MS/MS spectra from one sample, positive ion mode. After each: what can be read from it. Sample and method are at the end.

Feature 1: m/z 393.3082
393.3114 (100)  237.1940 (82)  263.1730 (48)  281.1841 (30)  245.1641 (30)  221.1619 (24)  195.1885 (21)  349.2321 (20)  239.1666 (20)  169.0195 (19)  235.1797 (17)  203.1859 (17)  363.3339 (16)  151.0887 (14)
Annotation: Best ion formula, uncertain: C23H41N2O3+. This scan alone may not settle the call. Retention 10.8 min.

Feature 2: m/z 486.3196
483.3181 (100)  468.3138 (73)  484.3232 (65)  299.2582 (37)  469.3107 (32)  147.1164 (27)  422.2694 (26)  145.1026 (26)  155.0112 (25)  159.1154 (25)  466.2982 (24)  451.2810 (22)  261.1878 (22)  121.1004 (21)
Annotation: Neutral losses: H2O + NH3 to 451.2810. Best ion formula, uncertain: C29H44NO5+. This scan alone may not settle the call. Retention 8.7 min.

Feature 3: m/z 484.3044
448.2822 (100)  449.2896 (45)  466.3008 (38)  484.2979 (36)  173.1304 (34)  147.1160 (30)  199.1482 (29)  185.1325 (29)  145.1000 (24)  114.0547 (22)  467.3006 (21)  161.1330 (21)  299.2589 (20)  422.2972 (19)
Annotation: Neutral losses: 2 H2O to 448.2822. Best ion formula, uncertain: C29H42NO5+. Possibly formed in the source. Confidence 0.67. Retention 8.2 min.

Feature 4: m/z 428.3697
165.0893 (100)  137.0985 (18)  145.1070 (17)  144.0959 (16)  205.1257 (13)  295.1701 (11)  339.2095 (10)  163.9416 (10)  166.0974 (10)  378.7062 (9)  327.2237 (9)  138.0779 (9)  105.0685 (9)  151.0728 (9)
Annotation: Small ions: 145.1070 C5H13N4O+, 105.0685 C8H9+. Retention 10.6 min.

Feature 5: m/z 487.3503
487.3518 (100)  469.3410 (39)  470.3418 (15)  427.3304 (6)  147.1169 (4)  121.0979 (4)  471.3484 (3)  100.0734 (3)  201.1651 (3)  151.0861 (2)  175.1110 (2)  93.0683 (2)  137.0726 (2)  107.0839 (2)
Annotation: Best ion formula, uncertain: C29H47N2O4+. This scan alone may not settle the call. Confidence 0.90. Retention 8.0 min.

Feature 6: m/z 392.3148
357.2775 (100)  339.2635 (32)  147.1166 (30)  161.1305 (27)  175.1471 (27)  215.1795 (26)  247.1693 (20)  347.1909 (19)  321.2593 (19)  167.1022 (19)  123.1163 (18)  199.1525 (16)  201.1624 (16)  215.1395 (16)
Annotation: Neutral losses: H2O + NH3 to 357.2775. Composition C24H42NO3+; not identified further. Retention 10.2 min.

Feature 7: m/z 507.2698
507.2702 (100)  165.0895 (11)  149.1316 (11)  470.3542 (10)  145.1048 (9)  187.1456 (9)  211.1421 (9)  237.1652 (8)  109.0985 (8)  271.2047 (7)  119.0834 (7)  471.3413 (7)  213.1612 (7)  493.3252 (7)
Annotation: Best ion formula, uncertain: C29H40NaO6+. Another ion of the same compound would help confirm this. Retention 8.9 min.

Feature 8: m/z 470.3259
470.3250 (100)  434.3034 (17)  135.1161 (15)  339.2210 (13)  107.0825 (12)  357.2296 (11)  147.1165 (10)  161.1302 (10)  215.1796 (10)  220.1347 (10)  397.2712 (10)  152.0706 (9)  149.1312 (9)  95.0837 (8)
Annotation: Neutral losses: 2 H2O to 434.3034. Best ion formula, uncertain: C29H44NO4+. This scan alone may not settle the call. Retention 10.3 min.

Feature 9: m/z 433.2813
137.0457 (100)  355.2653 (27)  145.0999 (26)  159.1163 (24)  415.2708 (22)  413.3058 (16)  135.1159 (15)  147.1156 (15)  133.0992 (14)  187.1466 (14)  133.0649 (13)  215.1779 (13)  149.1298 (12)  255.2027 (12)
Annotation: Neutral losses: H2O to 415.2708. Small ions: 159.1163 C12H15+, 145.0999 C11H13+, 135.1159 C10H15+. Retention 7.6 min.

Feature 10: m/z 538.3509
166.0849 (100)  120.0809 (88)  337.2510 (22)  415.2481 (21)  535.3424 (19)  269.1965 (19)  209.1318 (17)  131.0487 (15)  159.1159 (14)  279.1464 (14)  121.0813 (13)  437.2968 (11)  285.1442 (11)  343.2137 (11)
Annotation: Main product ions: 415.2481 C25H35O5+, 337.2510 C24H33O+, 166.0849 C9H12NO2+, 120.0809 C8H10N+. Best ion formula, uncertain: C33H48NO5+. Confidence 0.80. Retention 8.2 min.

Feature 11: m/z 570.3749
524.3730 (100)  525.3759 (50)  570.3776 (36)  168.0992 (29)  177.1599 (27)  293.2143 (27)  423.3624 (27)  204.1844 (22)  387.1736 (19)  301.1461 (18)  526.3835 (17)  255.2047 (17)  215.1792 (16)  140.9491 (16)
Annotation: Neutral losses: CO2 to 526.3835. Peaks explained: 526.3835 C31H53NNaO4+, 387.1736 C20H28NaO6+, 215.1792 C16H23+, 168.0992 C7H15NNaO2+. Best ion formula, uncertain: C32H53NNaO6+. Retention 11.4 min.

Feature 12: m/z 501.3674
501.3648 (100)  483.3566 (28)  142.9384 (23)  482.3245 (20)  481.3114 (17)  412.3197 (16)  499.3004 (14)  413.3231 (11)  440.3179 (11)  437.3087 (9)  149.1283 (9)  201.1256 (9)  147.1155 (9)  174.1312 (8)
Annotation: Neutral losses: H2O to 483.3566. Best ion formula, uncertain: C30H49N2O4+. Retention 8.3 min.

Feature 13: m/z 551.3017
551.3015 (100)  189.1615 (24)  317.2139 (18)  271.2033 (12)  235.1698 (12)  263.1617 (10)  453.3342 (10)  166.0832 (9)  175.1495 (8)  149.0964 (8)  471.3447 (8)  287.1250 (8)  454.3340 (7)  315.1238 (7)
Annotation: Neutral losses: SO3 to 471.3447. Retention 8.1 min.

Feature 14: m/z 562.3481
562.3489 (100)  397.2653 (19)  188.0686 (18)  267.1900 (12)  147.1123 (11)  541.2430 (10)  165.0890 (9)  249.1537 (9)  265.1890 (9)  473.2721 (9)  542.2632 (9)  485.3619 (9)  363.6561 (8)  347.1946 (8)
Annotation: Composition C33H49NNaO5+; not identified further. Another ion of the same compound would help confirm this. Retention 8.9 min.

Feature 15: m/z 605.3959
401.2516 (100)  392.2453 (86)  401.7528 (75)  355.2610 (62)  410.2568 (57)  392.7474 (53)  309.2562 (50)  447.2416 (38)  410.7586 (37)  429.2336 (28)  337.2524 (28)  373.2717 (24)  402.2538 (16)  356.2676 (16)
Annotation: Not annotated. Retention 7.8 min.

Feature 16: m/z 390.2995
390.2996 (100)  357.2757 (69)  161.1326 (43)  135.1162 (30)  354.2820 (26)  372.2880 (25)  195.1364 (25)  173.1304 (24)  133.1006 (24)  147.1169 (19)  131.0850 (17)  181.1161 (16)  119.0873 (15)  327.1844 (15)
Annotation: Neutral losses: H2O to 372.2880. Assigned ions: 161.1326 C12H17+, 135.1162 C10H15+. Composition C24H40NO3+; not identified further. Retention 9.5 min.

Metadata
The study covers: Homo sapiens, Rattus norvegicus
Mass spectrometer: maXis
Preparation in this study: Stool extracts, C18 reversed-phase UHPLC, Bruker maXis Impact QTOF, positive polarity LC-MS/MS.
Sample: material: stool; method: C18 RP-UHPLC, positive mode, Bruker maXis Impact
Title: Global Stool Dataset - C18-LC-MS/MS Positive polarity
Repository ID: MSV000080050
